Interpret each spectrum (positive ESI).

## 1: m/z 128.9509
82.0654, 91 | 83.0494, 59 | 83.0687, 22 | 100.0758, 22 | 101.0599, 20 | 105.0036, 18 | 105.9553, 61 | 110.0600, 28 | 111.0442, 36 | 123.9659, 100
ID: No confident formula. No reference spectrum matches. Eluted at 4.8 min.

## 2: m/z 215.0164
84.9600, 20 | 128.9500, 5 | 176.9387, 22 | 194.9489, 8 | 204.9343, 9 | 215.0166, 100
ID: Likely inorganic or metal-containing ion. Estimated probability 0.80. Eluted at 4.9 min.

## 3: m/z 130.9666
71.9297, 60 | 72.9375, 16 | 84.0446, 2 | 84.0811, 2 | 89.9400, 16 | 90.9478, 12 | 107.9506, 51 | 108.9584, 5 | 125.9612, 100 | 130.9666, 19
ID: Likely inorganic or metal-containing ion. Estimated probability 0.80. Eluted at 4.9 min.

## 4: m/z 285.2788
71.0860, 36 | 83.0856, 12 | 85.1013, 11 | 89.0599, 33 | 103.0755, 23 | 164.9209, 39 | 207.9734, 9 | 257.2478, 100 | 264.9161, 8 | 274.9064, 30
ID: Neutral losses: C2H4 to 257.2478. Fragments: 257.2478 C16H33O2+, 103.0755 C5H11O2+, 83.0856 C6H11+, 71.0860 C5H11+. Likely ethyl hexadecanoate, CCCCCCCCCCCCCCCC(=O)OCC or a close isomer (C18H36O2, [M+H]+). Estimated probability 0.71. Eluted at 4.9 min.
Structure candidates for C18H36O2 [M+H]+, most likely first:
  ethyl hexadecanoate, CCCCCCCCCCCCCCCC(=O)OCC: 71%
  none of these: 29%

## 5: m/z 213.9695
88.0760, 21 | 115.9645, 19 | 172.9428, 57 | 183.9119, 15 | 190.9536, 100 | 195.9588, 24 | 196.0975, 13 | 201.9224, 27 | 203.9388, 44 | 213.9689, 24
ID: Likely inorganic or metal-containing ion. Estimated probability 0.80. Eluted at 4.9 min.

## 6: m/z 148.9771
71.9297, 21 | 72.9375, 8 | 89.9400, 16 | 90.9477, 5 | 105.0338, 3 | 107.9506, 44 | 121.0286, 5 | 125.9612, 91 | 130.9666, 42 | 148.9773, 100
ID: Likely iron adduct ion: FeC2H7NO3+. Estimated probability 0.97. Eluted at 4.9 min.

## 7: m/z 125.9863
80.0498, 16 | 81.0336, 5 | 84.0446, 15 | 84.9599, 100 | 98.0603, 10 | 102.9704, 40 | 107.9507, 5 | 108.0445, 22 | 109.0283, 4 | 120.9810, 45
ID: Likely calcium adduct ion: CaC3H4NO2+. Estimated probability 0.65. Eluted at 4.9 min.

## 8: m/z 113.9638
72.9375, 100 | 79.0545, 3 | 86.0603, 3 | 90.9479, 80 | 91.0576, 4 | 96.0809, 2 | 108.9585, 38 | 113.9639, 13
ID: Likely iron adduct ion: FeC2H4NO+. Estimated probability 0.97. Eluted at 4.9 min.

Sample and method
Organism listed for the study: Solanum lycopersicum
MS platform: Q Exactive
Study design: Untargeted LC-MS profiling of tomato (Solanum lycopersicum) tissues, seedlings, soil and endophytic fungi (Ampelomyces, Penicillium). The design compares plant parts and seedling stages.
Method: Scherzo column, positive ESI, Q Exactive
Material: soil
Extract: methanol-water (1:1)
Study: Tomato Endophyte Positive Mode
